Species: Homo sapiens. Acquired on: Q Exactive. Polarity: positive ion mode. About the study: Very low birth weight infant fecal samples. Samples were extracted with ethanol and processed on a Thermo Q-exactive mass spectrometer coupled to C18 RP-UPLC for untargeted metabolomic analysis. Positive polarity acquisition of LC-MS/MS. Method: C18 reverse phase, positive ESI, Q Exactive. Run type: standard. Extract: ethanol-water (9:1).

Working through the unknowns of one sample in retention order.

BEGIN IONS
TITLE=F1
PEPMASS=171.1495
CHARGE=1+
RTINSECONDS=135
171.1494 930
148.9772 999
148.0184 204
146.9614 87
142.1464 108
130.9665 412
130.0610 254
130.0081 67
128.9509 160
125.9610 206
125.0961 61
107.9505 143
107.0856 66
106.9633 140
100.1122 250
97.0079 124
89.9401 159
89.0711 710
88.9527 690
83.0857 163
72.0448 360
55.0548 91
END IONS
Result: Ion C9H19N2O+, likely [M+H]+ of C9H18N2O; structure open. Some main peaks are unassigned, so the spectrum may be mixed.

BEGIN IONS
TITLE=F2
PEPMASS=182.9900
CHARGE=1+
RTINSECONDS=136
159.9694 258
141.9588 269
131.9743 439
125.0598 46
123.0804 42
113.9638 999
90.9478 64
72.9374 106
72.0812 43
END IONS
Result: Reads as inorganic or metal-containing ion. This scan alone may not settle the call.

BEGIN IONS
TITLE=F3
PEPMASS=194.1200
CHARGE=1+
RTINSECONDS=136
194.1175 999 precursor
170.9732 48
149.0959 25 C10H13O+ (CH3NO lost)
149.0597 25 C9H9O2+ (C2H7N lost)
138.0663 27
135.0441 500 C8H7O2+ (C3H9N lost)
133.0860 124
89.0598 614
87.0442 27 C4H7O2+ (C7H9N lost)
58.0656 175 C3H8N+ (C8H8O2 lost)
END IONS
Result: Ion C11H16NO2+, likely [M+H]+ of C11H15NO2; structure open.

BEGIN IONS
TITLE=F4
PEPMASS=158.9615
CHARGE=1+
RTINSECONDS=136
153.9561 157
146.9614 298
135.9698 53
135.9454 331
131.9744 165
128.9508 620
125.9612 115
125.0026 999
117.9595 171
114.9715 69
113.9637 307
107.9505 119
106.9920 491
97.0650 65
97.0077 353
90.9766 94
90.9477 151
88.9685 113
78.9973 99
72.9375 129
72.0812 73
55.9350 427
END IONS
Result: Reads as inorganic or metal-containing ion.

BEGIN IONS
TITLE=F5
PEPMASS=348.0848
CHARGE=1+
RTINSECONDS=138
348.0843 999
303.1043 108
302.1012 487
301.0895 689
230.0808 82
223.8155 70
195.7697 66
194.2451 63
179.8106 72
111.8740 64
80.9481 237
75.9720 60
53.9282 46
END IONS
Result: Ion formula probably C18H15NNaO5+. This ion alone may not settle the call. Some main peaks are unassigned, so the spectrum may be mixed.

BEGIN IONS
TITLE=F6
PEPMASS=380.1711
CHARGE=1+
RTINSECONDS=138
207.1212 138
206.1178 999 C12H16NO2+ (C7H10O5 lost)
191.0941 111 C11H13NO2+•
END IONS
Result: Ion C19H26NO7+, likely [M+H]+ of C19H25NO7; structure open.

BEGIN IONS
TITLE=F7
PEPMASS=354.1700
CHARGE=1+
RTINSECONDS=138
354.1686 167 precursor
336.0842 65
308.8994 50
308.1135 45
276.0835 45
118.0988 41
90.9766 59
89.0597 58
73.0287 60 C3H5O2+
58.0657 999 C3H8N+
END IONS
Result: Ion formula probably C21H24NO4+. This scan alone may not settle the call.

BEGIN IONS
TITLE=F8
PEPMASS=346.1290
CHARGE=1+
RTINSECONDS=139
319.1006 50
318.0966 256 C16H16NO6+ (C2H4 lost)
301.0890 190
300.0861 999 C16H14NO5+ (C2H6O lost)
256.0971 82 C15H14NO3+ (C3H6O3 lost)
238.0863 41 C15H12NO2+ (C3H8O4 lost)
228.1021 162 C14H14NO2+ (C4H6O4 lost)
215.0898 49
214.0865 223 C13H12NO2+ (C5H8O4 lost)
END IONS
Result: Ion C18H20NO6+, likely [M+H]+ of C18H19NO6; structure open. This scan alone may not settle the call.
